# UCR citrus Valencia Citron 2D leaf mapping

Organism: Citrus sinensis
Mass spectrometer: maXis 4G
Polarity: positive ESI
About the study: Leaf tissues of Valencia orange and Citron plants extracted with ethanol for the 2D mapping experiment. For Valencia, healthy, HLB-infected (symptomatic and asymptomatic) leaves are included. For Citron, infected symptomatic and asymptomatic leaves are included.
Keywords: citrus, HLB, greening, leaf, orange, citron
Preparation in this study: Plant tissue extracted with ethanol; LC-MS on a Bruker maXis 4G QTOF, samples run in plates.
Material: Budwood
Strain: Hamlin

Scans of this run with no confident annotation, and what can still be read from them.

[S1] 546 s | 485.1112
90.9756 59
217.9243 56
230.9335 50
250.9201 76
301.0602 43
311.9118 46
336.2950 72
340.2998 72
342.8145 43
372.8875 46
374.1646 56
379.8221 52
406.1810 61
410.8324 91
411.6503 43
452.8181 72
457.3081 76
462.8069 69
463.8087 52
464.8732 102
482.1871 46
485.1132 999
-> Tentative composition C23H21F3N2NaO3S+. Another ion of the same compound would help confirm this.

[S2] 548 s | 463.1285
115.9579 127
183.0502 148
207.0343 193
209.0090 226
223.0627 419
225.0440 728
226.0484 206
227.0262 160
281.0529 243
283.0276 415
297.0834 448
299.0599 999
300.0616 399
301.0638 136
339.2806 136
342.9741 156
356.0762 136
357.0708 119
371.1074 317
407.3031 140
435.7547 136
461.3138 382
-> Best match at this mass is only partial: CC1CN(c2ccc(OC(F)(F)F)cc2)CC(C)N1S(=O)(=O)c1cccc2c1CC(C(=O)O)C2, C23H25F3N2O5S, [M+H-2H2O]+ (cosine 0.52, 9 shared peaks). Formula: undetermined.

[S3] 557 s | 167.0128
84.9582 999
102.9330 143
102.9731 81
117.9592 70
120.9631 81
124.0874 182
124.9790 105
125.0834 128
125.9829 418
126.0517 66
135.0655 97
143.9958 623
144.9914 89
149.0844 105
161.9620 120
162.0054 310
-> Probably not a sample metabolite as such: calcium adduct ion, CaC5H7N2O2+. A better scan would help confirm this. Estimated probability 0.84.

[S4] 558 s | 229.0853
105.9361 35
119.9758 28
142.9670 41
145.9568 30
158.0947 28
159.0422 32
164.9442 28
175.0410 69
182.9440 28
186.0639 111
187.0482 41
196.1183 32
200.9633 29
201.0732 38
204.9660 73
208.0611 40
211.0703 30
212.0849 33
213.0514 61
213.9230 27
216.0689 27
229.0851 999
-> Composition C14H13O3+; not identified further. A better scan would help confirm this.

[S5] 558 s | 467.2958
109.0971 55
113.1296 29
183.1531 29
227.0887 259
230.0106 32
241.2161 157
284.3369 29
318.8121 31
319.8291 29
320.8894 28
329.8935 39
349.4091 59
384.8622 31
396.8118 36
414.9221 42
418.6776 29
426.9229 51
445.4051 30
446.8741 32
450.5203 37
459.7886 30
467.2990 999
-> Tentative composition C24H44NaO7+. Another ion of the same compound would help confirm this.

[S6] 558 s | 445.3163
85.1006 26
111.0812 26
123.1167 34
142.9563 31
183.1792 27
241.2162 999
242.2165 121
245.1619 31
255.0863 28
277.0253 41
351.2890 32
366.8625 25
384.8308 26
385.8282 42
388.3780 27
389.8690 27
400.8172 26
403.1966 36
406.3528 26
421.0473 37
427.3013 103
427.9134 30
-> Tentative composition C24H45O7+. Another ion of the same compound would help confirm this. Estimated probability 0.59.
Peaks:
- 241.2162 = C15H29O2+
- 427.3013 = C24H43O6+ loss of H2O

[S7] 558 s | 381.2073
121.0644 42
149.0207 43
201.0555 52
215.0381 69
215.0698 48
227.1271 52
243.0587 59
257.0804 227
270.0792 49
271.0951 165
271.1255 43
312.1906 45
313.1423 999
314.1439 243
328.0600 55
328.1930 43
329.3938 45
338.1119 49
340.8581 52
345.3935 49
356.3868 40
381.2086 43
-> Tentative composition C24H29O4+. A better scan would help confirm this. Estimated probability 0.75.
Peaks:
- 121.0644 = C8H9O+
- 201.0555 = C12H9O3+
- 215.0698 = C13H11O3+
- 227.1271 = C12H19O4+
- 257.0804 = C15H13O4+
- 271.0951 = C16H15O4+
- 313.1423 = C19H21O4+ loss of C5H8
- 381.2086 = C24H29O4+ (precursor)
Chance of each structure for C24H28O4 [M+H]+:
- 14% Ponfolin, C=CC(C)(C)Oc1c2c(c(C(C)(C)C=C)c3oc(=O)ccc13)OC(C)(C)C=C2
- 86% something else

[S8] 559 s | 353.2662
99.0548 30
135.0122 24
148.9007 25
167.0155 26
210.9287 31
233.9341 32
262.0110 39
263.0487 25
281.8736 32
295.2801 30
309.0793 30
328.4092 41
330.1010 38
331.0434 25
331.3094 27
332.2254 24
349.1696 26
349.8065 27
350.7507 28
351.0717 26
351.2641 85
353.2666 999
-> Composition C19H38NaO4+; not identified further. Another ion of the same compound would help confirm this.

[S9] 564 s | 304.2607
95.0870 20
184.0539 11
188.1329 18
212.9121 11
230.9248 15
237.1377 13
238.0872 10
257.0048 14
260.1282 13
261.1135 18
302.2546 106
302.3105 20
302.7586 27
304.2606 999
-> Composition C18H35NNaO+; not identified further. Another ion of the same compound would help confirm this.

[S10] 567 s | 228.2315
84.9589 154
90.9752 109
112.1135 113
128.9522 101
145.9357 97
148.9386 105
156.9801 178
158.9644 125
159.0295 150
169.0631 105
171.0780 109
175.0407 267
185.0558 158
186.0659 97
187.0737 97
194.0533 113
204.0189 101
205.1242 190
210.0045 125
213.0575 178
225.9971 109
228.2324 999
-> Tentative composition C14H30NO+. A better scan would help confirm this. Much of the strong signal is not assigned to this ion.

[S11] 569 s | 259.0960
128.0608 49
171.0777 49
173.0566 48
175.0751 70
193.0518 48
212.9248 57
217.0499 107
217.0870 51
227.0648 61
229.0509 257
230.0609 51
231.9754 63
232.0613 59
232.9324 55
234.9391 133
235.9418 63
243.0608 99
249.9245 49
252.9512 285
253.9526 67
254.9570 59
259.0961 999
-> Tentative composition C15H15O4+.

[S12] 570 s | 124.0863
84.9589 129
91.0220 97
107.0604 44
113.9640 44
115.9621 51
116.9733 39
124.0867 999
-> Composition C6H10N3+; not identified further. A better scan would help confirm this.

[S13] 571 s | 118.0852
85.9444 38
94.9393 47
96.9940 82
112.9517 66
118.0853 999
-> Composition C5H12NO2+; not identified further. A better scan would help confirm this.

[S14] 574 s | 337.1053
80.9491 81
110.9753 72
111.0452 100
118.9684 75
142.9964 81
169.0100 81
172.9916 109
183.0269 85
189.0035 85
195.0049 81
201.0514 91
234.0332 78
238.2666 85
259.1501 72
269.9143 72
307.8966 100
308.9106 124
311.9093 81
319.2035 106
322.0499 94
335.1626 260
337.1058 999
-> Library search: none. Formula: undetermined. By mass alone: 142.9964 C5H3O5+, 111.0452 C6H7O2+.

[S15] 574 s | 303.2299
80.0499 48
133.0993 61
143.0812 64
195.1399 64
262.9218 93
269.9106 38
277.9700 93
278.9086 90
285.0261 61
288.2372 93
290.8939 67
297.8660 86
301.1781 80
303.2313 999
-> Composition C18H32NaO2+; not identified further. Another ion of the same compound would help confirm this.
